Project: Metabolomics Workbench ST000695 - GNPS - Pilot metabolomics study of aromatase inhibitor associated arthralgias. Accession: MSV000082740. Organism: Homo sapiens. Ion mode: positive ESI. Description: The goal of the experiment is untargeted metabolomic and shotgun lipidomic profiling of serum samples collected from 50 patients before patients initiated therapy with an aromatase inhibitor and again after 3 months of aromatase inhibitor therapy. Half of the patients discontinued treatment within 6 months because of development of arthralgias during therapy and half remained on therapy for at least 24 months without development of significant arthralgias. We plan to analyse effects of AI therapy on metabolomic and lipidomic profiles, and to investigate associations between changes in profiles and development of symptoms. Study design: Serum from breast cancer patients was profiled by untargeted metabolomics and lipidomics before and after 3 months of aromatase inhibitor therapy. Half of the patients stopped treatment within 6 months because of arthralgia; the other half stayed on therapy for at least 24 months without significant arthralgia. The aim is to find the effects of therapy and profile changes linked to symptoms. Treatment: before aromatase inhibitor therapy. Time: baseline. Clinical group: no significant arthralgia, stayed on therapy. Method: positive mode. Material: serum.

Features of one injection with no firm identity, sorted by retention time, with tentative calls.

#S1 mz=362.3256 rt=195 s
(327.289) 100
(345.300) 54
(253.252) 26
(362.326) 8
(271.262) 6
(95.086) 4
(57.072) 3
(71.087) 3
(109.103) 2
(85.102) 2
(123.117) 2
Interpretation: Likely the lipid MG 17:0 (C20H40O4, [M+NH4]+). (p = 0.83).
Assigned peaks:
253.252 = C17H33O+ (loss of C3H11NO3)
271.262 = C17H35O2+ (loss of C3H9NO2)
327.289 = C20H39O3+ (loss of H2O + NH3)
345.300 = C20H41O4+ (loss of NH3)
362.326 = C20H44NO4+ precursor

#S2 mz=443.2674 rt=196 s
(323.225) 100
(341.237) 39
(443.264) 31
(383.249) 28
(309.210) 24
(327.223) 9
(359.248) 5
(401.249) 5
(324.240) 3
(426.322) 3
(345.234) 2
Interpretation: Mass differences fit C2H4O2 to 383.249. Tentative formulas, best first: C21H39N4O4S+, score 0.10.

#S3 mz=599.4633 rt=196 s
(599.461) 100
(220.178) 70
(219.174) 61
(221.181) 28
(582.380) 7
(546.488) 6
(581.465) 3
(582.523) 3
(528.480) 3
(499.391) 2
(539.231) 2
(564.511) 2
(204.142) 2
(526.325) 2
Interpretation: Ion formula probably C36H64NaO5+. This ion alone may not settle the call.

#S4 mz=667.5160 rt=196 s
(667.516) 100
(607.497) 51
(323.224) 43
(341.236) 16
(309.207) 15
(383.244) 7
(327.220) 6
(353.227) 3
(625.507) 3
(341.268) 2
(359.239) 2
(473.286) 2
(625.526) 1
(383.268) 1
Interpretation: Mass differences fit C2H4O2 to 607.497. Tentative formulas, best first: C38H72N2O5P+, score 0.09.

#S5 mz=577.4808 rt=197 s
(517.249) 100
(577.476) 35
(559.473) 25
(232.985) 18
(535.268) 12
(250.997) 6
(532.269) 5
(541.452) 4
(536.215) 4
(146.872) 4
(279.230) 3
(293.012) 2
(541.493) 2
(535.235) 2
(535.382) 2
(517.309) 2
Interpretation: Ion formula probably C36H65O5+. This ion alone may not settle the call. Some main peaks are unassigned, so the spectrum may be mixed.

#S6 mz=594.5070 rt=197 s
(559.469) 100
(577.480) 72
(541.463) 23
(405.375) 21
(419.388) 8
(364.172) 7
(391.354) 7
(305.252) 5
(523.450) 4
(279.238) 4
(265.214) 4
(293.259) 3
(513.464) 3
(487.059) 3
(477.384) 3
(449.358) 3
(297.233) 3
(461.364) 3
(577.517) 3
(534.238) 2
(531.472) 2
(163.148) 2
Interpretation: C36H68NO5+; most likely C36H64O5 as [M+NH4]+. No structure assigned. (p = 0.85).
Assigned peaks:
405.375 = C27H49O2+ (loss of C9H19NO3)
419.388 = C28H51O2+ (loss of C8H17NO3)
523.450 = C36H59O2+ (loss of H9NO3)
541.463 = C36H61O3+ (loss of 2 H2O + NH3)
559.469 = C36H63O4+ (loss of H2O + NH3)
577.480 = C36H65O5+ (loss of NH3)

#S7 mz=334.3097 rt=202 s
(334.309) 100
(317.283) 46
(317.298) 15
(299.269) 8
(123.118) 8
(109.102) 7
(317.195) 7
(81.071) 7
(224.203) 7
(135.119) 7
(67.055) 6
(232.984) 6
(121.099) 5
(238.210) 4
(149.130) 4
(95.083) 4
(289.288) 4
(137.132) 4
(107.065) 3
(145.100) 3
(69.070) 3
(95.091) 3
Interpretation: Ion formula probably C22H40NO+. (p = 0.80).
Candidates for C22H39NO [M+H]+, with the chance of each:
2-(2-methylpropyl)octadeca-2,4,12-trienamide, CCCCCC=CCCCCCCC=CC=C(CC(C)C)C(N)=O (0.06)
other (0.94)
Assigned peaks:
67.055 = C5H7+
69.070 = C5H9+
81.071 = C6H9+
109.102 = C8H13+
123.118 = C9H15+
137.132 = C10H17+ (loss of C12H23NO)
289.288 = C21H37+ (loss of CH3NO)
317.283 = C22H37O+ (loss of NH3)
334.309 = C22H40NO+ precursor

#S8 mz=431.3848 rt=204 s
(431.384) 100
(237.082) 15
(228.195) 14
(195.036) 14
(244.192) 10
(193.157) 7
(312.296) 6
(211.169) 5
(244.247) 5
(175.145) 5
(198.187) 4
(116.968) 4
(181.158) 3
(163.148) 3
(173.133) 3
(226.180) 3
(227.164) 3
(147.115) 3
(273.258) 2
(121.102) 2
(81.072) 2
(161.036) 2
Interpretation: Low-mass fragments fit 121.102 C9H13+.
